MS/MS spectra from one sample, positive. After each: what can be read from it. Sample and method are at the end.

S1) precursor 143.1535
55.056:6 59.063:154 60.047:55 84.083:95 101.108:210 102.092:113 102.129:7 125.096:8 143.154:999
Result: Fragments with one fitting formula: 101.108 C5H13N2+. RT 11.3 min.

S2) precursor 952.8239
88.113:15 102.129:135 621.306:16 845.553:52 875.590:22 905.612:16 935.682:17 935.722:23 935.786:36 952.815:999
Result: Fragments with one fitting formula: 102.129 C6H16N+, 88.113 C5H14N+. RT 9.8 min.

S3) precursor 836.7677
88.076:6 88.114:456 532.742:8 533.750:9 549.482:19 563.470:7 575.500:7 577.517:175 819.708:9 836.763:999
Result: Tentative composition C52H102NO6+. A better scan would help confirm this. RT 9.7 min.

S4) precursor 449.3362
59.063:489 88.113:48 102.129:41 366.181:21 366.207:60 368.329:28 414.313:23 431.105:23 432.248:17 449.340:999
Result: Fragments with one fitting formula: 102.129 C6H16N+, 88.113 C5H14N+. RT 11.4 min.

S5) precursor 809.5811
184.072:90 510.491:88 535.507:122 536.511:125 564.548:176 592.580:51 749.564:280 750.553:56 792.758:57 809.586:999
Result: Tentative composition C45H82N2O8P+. (p = 0.56). RT 10.7 min.
Peaks:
- 535.507 C35H67O3+
- 592.580 C42H74N+
- 809.586 precursor

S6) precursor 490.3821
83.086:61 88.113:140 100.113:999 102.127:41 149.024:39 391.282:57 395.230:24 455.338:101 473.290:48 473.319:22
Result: Fragments with one fitting formula: 100.113 C6H14N+, 88.113 C5H14N+, 83.086 C6H11+. RT 14.5 min.

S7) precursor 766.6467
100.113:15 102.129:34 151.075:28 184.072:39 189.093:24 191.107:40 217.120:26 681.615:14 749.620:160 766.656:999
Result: Mass differences fit NH3 to 749.620. Fragments with one fitting formula: 102.129 C6H16N+, 100.113 C6H14N+. RT 9.4 min.

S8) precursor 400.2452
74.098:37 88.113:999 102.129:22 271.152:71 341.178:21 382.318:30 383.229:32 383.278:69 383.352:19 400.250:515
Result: Fragments with one fitting formula: 88.113 C5H14N+. Formula candidates: C17H39NO7P+, score 0.31. RT 13.6 min.

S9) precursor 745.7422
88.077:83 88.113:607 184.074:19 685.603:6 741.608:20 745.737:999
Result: Fragments with one fitting formula: 88.113 C5H14N+, 88.077 C4H10NO+. RT 9.2 min.

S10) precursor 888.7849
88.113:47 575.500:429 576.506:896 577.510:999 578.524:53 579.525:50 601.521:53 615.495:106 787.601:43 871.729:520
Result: Tentative composition C56H104NO6+. What was isolated is the M+2 isotope of that ion. (p = 0.77). RT 9.7 min.

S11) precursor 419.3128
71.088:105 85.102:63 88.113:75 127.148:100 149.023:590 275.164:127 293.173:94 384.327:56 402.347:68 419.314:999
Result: Likely Diisononyl phthalate, CC(C)CCCCCCOC(=O)c1ccccc1C(=O)OCCCCCCC(C)C or a close isomer (C26H42O4, [M+H]+). Likely class: Benzene and substituted derivatives. A better scan would help confirm this. (p = 0.71). RT 14.3 min.
Structure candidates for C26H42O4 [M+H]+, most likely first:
- Diisononyl phthalate, CC(C)CCCCCCOC(=O)c1ccccc1C(=O)OCCCCCCC(C)C 0.71
- Bis(3,5,5-trimethylhexyl) phthalate, CC(CCOC(=O)c1ccccc1C(=O)OCCC(C)CC(C)(C)C)CC(C)(C)C 0.07
- something else 0.22
Peaks:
- 85.102 C6H13+
- 127.148 C9H19+
- 149.023 C8H5O3+
- 275.164 C17H23O3+
- 293.173 C17H25O4+
- 419.314 precursor

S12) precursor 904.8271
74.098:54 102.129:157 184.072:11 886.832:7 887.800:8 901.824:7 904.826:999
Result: Tentative composition C57H110NO6+. A better scan would help confirm this. (p = 0.70). RT 10.1 min.
Peaks:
- 887.800 C57H107O6+
- 904.826 precursor

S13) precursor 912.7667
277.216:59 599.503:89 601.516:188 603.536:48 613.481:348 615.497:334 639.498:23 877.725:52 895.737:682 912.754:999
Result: Tentative composition C57H102NO7+. RT 9.3 min.
Peaks:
- 277.216 C18H29O2+
- 599.503 C39H67O4+
- 601.516 C39H69O4+
- 603.536 C39H71O4+
- 613.481 C39H65O5+
- 615.497 C39H67O5+
- 877.725 C57H97O6+
- 895.737 C57H99O7+

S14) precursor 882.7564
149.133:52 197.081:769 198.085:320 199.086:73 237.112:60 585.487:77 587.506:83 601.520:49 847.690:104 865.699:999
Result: Ion formula C56H100NO6+; adduct and structure open. RT 9.9 min.

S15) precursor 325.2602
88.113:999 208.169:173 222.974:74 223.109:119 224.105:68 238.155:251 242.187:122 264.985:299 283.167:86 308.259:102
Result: Fragments with one fitting formula: 88.113 C5H14N+. Formula candidates: C17H33N4O2+, score 0.14. RT 14.9 min.

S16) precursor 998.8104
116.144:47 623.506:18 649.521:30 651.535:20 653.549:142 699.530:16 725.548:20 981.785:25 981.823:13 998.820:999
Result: Tentative composition C65H108NO6+. Likely class: Glycerolipids. (p = 0.88). RT 10.2 min.
Peaks:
- 623.506 C41H67O4+
- 649.521 C43H69O4+
- 651.535 C43H71O4+
- 653.549 C43H73O4+
- 699.530 C47H71O4+
- 725.548 C49H73O4+
- 981.785 C65H105O6+
- 998.820 precursor

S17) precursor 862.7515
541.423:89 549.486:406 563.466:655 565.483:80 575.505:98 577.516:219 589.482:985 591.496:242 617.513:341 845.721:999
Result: C53H100NO7+; most likely C53H96O7 as [M+NH4]+. No structure assigned. Likely class: Glycerolipids. (p = 0.98). RT 9.2 min.
Peaks:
- 549.486 C35H65O4+
- 563.466 C35H63O5+
- 565.483 C35H65O5+
- 575.505 C37H67O4+
- 577.516 C37H69O4+
- 589.482 C37H65O5+
- 591.496 C37H67O5+
- 617.513 C39H69O5+
- 845.721 C53H97O7+

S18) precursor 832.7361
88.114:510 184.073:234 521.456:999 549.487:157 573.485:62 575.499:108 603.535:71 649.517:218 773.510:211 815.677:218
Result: Ion formula C52H98NO6+; adduct and structure open. Likely class: Glycerolipids. A better scan would help confirm this. (p = 0.95). RT 9.3 min.
Peaks:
- 521.456 C33H61O4+
- 549.487 C35H65O4+
- 573.485 C37H65O4+
- 603.535 C39H71O4+

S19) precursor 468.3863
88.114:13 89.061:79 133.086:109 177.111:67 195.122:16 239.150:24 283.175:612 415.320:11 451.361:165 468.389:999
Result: C24H54NO7+; most likely C24H50O7 as [M+NH4]+. No structure assigned. Likely class: Organooxygen compounds. A better scan would help confirm this. (p = 0.82). RT 11.2 min.
Structure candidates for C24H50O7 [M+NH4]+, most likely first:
- Hexaethylene glycol monododecyl ether, CCCCCCCCCCCCOCCOCCOCCOCCOCCOCCO 0.36
- CCCCCCCCCCC(C)OCCOCCOCCOCCOCCOCCO (in silico) 0.03
- CCCCCCCC(CCCC)OCCOCCOCCOCCOCCOCCO 0.03
- something else 0.58
Peaks:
- 283.175 C12H27O7+
- 451.361 C24H51O7+
- 468.389 precursor

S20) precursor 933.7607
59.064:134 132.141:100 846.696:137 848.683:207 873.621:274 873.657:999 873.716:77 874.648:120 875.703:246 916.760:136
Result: Tentative composition C59H101N2O6+. This ion alone may not settle the call. RT 9.8 min.

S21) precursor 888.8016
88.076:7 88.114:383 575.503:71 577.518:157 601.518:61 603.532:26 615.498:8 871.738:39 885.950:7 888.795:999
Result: Ion formula C56H106NO6+; adduct and structure open. RT 9.9 min.

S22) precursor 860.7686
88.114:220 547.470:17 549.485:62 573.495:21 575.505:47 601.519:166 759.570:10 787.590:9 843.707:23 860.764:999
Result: Ion formula C54H102NO6+; adduct and structure open. (p = 0.91). RT 9.6 min.
Peaks:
- 547.470 C35H63O4+
- 549.485 C35H65O4+
- 575.505 C37H67O4+
- 601.519 C39H69O4+
- 860.764 precursor

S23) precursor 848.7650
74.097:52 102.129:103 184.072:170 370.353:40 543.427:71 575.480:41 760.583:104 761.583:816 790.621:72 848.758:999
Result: Fragments with one fitting formula: 102.129 C6H16N+, 74.097 C4H12N+. RT 9.6 min.

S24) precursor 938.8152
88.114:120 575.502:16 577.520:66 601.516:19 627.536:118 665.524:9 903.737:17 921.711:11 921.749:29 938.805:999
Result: Ion formula C60H108NO6+; adduct and structure open. Likely class: Glycerolipids. (p = 0.98). RT 9.8 min.
Peaks:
- 575.502 C37H67O4+
- 577.520 C37H69O4+
- 601.516 C39H69O4+
- 627.536 C41H71O4+

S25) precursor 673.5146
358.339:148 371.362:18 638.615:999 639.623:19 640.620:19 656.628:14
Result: Reads as inorganic or metal-containing ion. (p = 0.80). RT 9.2 min.

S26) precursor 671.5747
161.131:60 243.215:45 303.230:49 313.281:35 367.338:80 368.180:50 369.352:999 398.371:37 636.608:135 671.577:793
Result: Likely the lipid CE 20:5 (C47H74O2, [M+H]+). (p = 0.72). RT 9.2 min.
Peaks:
- 303.230 C20H31O2+
- 367.338 C27H43+
- 369.352 C27H45+
- 671.577 precursor

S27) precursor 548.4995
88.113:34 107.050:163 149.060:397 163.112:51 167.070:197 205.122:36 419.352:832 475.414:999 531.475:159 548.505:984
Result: [M+NH4]+ of C35H62O3; a weak lead is Irganox 1076, CCCCCCCCCCCCCCCCCCOC(=O)CCc1cc(C(C)(C)C)c(O)c(C(C)(C)C)c1 or something close to it. Likely class: Fatty Acyls. (p = 0.54). RT 11.9 min.
Structure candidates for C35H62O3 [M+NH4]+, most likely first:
- Irganox 1076, CCCCCCCCCCCCCCCCCCOC(=O)CCc1cc(C(C)(C)C)c(O)c(C(C)(C)C)c1 0.54
- octadecyl 3-(2,3-ditert-butyl-4-hydroxyphenyl)propanoate, CCCCCCCCCCCCCCCCCCOC(=O)CCc1ccc(O)c(C(C)(C)C)c1C(C)(C)C 0.03
- something else 0.43
Peaks:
- 107.050 C7H7O+
- 149.060 C9H9O2+
- 163.112 C11H15O+
- 167.070 C9H11O3+
- 419.352 C27H47O3+
- 475.414 C31H55O3+
- 531.475 C35H63O3+
- 548.505 precursor

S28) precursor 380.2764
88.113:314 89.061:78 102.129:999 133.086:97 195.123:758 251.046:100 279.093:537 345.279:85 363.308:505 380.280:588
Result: Fragments with one fitting formula: 102.129 C6H16N+, 89.061 C4H9O2+, 88.113 C5H14N+. RT 13.9 min.

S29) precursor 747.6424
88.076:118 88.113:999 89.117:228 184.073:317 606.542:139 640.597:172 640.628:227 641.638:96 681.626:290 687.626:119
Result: Mass differences fit C2H4O2 to 687.626. Fragments with one fitting formula: 88.113 C5H14N+, 88.076 C4H10NO+. RT 9.2 min.

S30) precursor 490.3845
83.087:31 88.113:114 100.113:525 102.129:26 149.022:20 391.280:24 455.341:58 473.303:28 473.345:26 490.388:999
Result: Fragments with one fitting formula: 100.113 C6H14N+, 88.113 C5H14N+, 83.087 C6H11+. Formula candidates: C25H52N3O6+, score 0.14. RT 11.9 min.

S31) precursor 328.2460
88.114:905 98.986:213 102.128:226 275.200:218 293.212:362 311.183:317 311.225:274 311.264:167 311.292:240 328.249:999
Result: Fragments with one fitting formula: 102.128 C6H16N+. RT 13.5 min.

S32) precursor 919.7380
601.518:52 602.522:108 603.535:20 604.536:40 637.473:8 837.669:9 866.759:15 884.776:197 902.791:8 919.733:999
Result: Ion formula C57H100NaO7+; adduct and structure open. Likely class: Glycerolipids. This ion alone may not settle the call. (p = 0.97). RT 9.4 min.

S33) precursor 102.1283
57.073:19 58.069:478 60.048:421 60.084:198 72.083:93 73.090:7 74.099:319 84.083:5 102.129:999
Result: Tentative composition C6H16N+. Some main peaks are unassigned, so the spectrum may be mixed. RT 11.2 min.

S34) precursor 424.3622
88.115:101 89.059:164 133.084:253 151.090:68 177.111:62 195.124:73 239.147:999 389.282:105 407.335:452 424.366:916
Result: Tentative composition C22H50NO6+. The call may need more than this one scan. RT 9.6 min.

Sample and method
Organism: Homo sapiens
Study design: Postmortem serum from infants who died of Sudden Infant Death Syndrome was compared with control infants by lipidomics. Pooled plasma, experiment pool and lipid standard runs serve as quality and reference samples.
Clinical group: Sudden Infant Death Syndrome
Material: postmortem serum
Method: positive mode
Title: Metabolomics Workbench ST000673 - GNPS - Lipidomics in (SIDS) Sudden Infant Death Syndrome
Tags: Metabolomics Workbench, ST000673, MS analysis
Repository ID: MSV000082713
